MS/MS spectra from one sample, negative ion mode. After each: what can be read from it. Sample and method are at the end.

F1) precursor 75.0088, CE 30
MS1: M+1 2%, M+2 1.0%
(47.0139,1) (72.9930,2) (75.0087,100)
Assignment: Mass differences fit CO to 47.0139. Composition C2H3O3-; not identified further. May be an in-source fragment. Retention time: 94 s.

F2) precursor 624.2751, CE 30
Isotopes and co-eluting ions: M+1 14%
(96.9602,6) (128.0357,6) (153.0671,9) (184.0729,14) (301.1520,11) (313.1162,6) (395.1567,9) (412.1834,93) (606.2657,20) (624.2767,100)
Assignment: Mass differences fit H2O to 606.2657. Fragments with one fitting formula: 153.0671 C7H9N2O2-, 128.0357 C5H6NO3-. Retention time: 88 s.

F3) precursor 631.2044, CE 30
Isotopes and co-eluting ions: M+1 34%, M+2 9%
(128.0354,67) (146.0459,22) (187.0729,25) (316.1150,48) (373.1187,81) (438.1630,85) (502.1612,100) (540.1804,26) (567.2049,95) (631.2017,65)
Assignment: Mass differences fit C5H7NO3 to 502.1612. Likely formula C24H36N6O12S ([M-H]-, ion C24H35N6O12S-). Estimated probability 0.78. Retention time: 76 s.
Chance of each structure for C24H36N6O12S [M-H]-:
- CS(=O)CCC(NC(=O)CNC(=O)C1CCC(=O)N1)C(=O)N1CC(O)CC1C(=O)NCC(=O)NC(CCC(=O)O)C(=O)O (in silico), p=14%
- other, p=86%

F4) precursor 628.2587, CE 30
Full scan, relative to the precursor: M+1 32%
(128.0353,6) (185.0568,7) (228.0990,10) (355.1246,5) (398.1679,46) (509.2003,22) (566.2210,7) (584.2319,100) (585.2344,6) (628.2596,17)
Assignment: Main product ions: 584.2319 C23H34N7O11-, 566.2210 C23H32N7O10-, 509.2003 C21H29N6O9-, 228.0990 C9H14N3O4-, 185.0568 C7H9N2O4-, 128.0353 C5H6NO3-. Likely formula C25H39N7O12 ([M-H]-, ion C25H38N7O12-). Estimated probability 0.88. Retention time: 86 s.

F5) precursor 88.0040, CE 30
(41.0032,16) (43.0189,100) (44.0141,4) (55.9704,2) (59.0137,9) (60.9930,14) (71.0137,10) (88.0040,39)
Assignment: Mass differences fit HCN to 60.9930. Assigned ions: 60.9930 CHO3-, 44.0141 CH2NO-. Composition C2H2NO3-; not identified further. Much of the strong signal is not assigned to this ion. Retention time: 88 s.

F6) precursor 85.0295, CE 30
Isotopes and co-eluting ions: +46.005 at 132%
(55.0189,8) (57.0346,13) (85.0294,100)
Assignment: Mass differences fit CO to 57.0346, CH2O to 55.0189. Assigned ions: 57.0346 C3H5O-, 55.0189 C3H3O-. [M-H]- of C4H6O2; best candidate, uncertain: Methacrylic acid, C=C(C)C(=O)O. Estimated probability 0.53. Retention time: 94 s.
Chance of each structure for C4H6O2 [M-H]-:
- Methacrylic acid, C=C(C)C(=O)O, p=53%
- Crotonic acid, CC=CC(=O)O, p=14%
- other, p=33%

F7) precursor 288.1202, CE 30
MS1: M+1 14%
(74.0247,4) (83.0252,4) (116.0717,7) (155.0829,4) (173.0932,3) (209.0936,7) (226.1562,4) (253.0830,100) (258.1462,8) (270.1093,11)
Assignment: Mass differences fit H2O to 270.1093, H2O + NH3 to 253.0830. [M-H]- of C11H19N3O6; a weak lead is Asp-Gly-Val, CC(C)C(NC(=O)CNC(=O)C(N)CC(=O)O)C(=O)O or something close to it. Class: Polypeptides. Estimated probability 0.67. Retention time: 87 s.
Chance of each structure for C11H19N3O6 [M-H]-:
- Asp-Gly-Val, CC(C)C(NC(=O)CNC(=O)C(N)CC(=O)O)C(=O)O, p=67%
- other, p=33%

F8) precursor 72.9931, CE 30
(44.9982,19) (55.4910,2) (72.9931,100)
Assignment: Mass differences fit CO to 44.9982. Composition C2HO3-; not identified further. A better scan would help confirm this. Estimated probability 0.98. Retention time: 91 s.
Chance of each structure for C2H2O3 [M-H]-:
- glyoxylate, O=CC(=O)O, p=18%
- other, p=82%

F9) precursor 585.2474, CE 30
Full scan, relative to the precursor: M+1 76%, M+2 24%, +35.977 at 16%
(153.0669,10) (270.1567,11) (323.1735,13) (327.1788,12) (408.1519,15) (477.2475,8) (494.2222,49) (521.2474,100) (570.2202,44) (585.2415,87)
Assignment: Fragments with one fitting formula: 153.0669 C7H9N2O2-. Retention time: 84 s.

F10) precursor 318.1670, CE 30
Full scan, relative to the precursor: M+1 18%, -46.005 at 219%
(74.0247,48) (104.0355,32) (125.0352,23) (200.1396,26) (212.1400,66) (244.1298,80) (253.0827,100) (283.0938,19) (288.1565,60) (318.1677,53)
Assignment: Mass differences fit CH2O to 288.1565. Composition C13H24N3O6-; not identified further. Estimated probability 0.99. Retention time: 78 s.

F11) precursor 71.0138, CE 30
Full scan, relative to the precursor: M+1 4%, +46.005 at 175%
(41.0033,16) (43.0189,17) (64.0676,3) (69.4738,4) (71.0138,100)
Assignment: Mass differences fit CO to 43.0189, CH2O to 41.0033. Composition C3H3O2-; not identified further. Estimated probability 0.95. Retention time: 91 s.
Chance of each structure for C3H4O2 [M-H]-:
- Acrylic acid, C=CC(=O)O, p=32%
- other, p=68%

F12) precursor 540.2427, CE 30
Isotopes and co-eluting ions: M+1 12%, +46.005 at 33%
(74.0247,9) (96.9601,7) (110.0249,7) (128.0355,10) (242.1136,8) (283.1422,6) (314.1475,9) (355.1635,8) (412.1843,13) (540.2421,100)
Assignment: Fragments with one fitting formula: 128.0355 C5H6NO3-, 110.0249 C5H4NO2-, 74.0247 C2H4NO2-. Often a marker: 74.0247 (glycinate); isomers are possible. Retention time: 76 s.

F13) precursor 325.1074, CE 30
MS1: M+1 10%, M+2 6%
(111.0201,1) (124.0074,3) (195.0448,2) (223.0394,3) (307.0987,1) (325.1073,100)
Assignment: Main product ions: 223.0394 C6H11N2O5S-, 195.0448 C5H11N2O4S-, 124.0074 C2H6NO3S-, 111.0201 C4H3N2O2-. Likely CC(C)(CO)C(O)C(=O)NCCC(=O)NCCS(=O)(=O)O (C11H22N2O7S, [M-H]-). Estimated probability 0.79. Retention time: 83 s.
Chance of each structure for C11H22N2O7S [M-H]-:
- CC(C)(CO)C(O)C(=O)NCCC(=O)NCCS(=O)(=O)O, p=79%
- other, p=21%

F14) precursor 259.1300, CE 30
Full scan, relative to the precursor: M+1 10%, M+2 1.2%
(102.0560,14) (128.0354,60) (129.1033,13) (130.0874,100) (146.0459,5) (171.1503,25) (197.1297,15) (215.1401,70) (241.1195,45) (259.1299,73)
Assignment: Mass differences fit H2O to 241.1195, CO2 to 215.1401, C5H7NO3 to 130.0874. [M-H]- of C11H20N2O5; a weak lead is Leu-Glu, CC(C)CC(N)C(=O)NC(CCC(=O)O)C(=O)O or something close to it. Estimated probability 0.69. Retention time: 78 s.
Chance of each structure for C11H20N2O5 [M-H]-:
- Leu-Glu, CC(C)CC(N)C(=O)NC(CCC(=O)O)C(=O)O, p=10%
- Isoleucylglutamate, CCC(C)C(N)C(=O)NC(CCC(=O)O)C(=O)O, p=7%
- other, p=83%

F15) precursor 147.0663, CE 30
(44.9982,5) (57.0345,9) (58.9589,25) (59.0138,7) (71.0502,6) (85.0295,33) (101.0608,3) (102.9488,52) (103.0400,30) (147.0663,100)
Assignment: Composition C6H11O4-; not identified further. Estimated probability 0.98. The spectrum may be mixed. Retention time: 94 s.

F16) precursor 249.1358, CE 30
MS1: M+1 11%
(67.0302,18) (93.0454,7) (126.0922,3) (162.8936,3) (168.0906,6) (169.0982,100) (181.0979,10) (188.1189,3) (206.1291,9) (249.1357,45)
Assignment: [M-H]- of C12H18N4O2; a weak lead is Cyclo(histidyl-leucyl), CC(C)CC1NC(=O)C(Cc2cnc[nH]2)NC1=O or something close to it. Estimated probability 0.66. Retention time: 87 s.
Chance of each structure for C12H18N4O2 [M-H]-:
- Cyclo(histidyl-leucyl), CC(C)CC1NC(=O)C(Cc2cnc[nH]2)NC1=O, p=66%
- other, p=34%

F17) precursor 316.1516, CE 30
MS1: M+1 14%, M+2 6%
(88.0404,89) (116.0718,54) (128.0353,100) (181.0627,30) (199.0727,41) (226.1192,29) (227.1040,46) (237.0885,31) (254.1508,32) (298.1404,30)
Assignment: Mass differences fit H2O to 298.1404. [M-H]- of C13H23N3O6; a weak lead is Val-Glu-Ala, CC(NC(=O)C(CCC(=O)O)NC(=O)C(N)C(C)C)C(=O)O or something close to it. Estimated probability 0.51. Retention time: 79 s.
Chance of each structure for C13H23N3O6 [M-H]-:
- Val-Glu-Ala, CC(NC(=O)C(CCC(=O)O)NC(=O)C(N)C(C)C)C(=O)O, p=37%
- other, p=63%

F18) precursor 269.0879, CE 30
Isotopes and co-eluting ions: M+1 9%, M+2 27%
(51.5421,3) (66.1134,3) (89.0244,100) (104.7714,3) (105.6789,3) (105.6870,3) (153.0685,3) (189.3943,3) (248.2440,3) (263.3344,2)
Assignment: Mass differences fit C6H12O6 to 89.0244. Composition C9H17O9-; not identified further. Estimated probability 0.92. Retention time: 92 s.

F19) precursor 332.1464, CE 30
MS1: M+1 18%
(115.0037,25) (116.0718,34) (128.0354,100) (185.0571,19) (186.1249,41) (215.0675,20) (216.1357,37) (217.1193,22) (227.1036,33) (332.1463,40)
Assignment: Fragments: 227.1036 C10H15N2O4-, 216.1357 C9H18N3O3-, 186.1249 C8H16N3O2-, 128.0354 C5H6NO3-, 116.0718 C5H10NO2-, 115.0037 C4H3O4-. [M-H]- of C13H23N3O7; a weak lead is Ser-Glu-Val, CC(C)C(NC(=O)C(CCC(=O)O)NC(=O)C(N)CO)C(=O)O or something close to it. Estimated probability 0.51. Retention time: 90 s.
Chance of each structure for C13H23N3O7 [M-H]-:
- Ser-Glu-Val, CC(C)C(NC(=O)C(CCC(=O)O)NC(=O)C(N)CO)C(=O)O, p=37%
- Val-Glu-Ser, CC(C)C(N)C(=O)NC(CCC(=O)O)C(=O)NC(CO)C(=O)O, p=4%
- other, p=59%

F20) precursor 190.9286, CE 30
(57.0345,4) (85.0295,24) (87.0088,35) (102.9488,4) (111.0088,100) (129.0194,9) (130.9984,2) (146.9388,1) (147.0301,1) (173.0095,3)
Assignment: Unknown. The spectrum may be mixed. Retention time: 76 s.

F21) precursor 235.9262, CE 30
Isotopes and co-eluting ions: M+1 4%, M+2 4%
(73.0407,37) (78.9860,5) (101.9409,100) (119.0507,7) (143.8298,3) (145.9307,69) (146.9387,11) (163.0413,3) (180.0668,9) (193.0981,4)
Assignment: Reads as inorganic or metal-containing ion. Estimated probability 0.80. Retention time: 92 s.

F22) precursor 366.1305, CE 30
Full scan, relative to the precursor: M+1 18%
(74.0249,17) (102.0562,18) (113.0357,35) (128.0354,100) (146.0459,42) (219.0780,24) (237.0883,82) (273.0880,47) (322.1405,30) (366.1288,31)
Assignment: Mass differences fit CO2 to 322.1405, C5H7NO3 to 237.0883. Fragments: 322.1405 C15H20N3O5-, 273.0880 C14H13N2O4-, 237.0883 C11H13N2O4-, 146.0459 C5H8NO4-, 128.0354 C5H6NO3-, 113.0357 C4H5N2O2-. [M-H]- of C16H21N3O7; a weak lead is Gly-Tyr-Glu, NCC(=O)NC(Cc1ccc(O)cc1)C(=O)NC(CCC(=O)O)C(=O)O or something close to it. Estimated probability 0.64. Retention time: 94 s.
Chance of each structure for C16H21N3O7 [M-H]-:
- Gly-Tyr-Glu, NCC(=O)NC(Cc1ccc(O)cc1)C(=O)NC(CCC(=O)O)C(=O)O, p=64%
- other, p=36%

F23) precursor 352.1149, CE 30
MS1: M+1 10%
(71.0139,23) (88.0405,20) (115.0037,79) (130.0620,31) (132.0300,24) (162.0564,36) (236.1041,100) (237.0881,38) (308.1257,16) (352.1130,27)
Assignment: Mass differences fit CO2 to 308.1257. Fragments: 236.1041 C11H14N3O3-, 115.0037 C4H3O4-. [M-H]- of C15H19N3O7; a weak lead is Gly-Tyr-Asp, NCC(=O)NC(Cc1ccc(O)cc1)C(=O)NC(CC(=O)O)C(=O)O or something close to it. Estimated probability 0.60. Retention time: 81 s.
Chance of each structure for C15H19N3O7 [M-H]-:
- Gly-Tyr-Asp, NCC(=O)NC(Cc1ccc(O)cc1)C(=O)NC(CC(=O)O)C(=O)O, p=60%
- other, p=40%

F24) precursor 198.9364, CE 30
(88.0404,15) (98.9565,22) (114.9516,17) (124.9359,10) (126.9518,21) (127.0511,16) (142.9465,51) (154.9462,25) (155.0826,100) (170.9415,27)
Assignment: Reads as inorganic or metal-containing ion. A better scan would help confirm this. Estimated probability 0.78. The spectrum may be mixed. Retention time: 80 s.

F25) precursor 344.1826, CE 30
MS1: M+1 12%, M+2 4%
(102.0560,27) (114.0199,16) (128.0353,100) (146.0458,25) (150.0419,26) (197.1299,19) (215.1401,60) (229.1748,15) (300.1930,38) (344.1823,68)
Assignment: Mass differences fit CO2 to 300.1930, C5H7NO3 to 215.1401. Best ion formula, uncertain: C15H26N3O6-. Estimated probability 0.51. Retention time: 92 s.

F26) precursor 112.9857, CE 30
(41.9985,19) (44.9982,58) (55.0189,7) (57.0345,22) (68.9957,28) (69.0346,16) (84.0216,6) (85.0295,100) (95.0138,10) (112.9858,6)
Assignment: Composition C2F3O2-; not identified further. Much of the strong signal is not assigned to this ion. The spectrum may be mixed. Retention time: 87 s.

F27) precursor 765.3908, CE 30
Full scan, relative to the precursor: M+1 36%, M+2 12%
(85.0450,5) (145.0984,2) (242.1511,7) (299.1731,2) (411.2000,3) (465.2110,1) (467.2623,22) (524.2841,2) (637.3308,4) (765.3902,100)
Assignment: Fragment formulas: 637.3308 C28H45N8O9-, 465.2110 C20H29N6O7-, 242.1511 C11H20N3O3-, 145.0984 C6H13N2O2-. Likely formula C33H54N10O11 ([M-H]-, ion C33H53N10O11-). Estimated probability 0.75. Retention time: 76 s.

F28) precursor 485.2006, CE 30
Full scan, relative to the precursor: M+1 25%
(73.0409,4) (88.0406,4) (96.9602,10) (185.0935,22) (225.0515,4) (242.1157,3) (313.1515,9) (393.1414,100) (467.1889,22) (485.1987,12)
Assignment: Mass differences fit H2O to 467.1889. Retention time: 81 s.

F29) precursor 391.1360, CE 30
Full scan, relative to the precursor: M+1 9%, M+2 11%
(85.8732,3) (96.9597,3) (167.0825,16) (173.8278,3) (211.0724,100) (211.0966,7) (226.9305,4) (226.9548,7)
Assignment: Mass differences fit C6H12O6 to 211.0724. Best ion formula, uncertain: C15H23N2O10-. Estimated probability 0.83. Retention time: 88 s.

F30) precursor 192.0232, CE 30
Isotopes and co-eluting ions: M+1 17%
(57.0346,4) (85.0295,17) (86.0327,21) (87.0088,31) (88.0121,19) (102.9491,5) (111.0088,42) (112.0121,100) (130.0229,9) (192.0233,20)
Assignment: Composition C6H7O7-; not identified further. The selected precursor is its M+1 isotope peak. Retention time: 81 s.

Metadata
Sample origin: Lacticaseibacillus casei
Acquired on: Thermo Orbitrap Exploris 120
Dose: 1.5 mM
Method: negative ion mode, reversed phase
Medium: MRS
Treatment: hydrogen peroxide oxidative stress
Genotype: wild type
Time: 2 hours
Material: bacterial cells
Study: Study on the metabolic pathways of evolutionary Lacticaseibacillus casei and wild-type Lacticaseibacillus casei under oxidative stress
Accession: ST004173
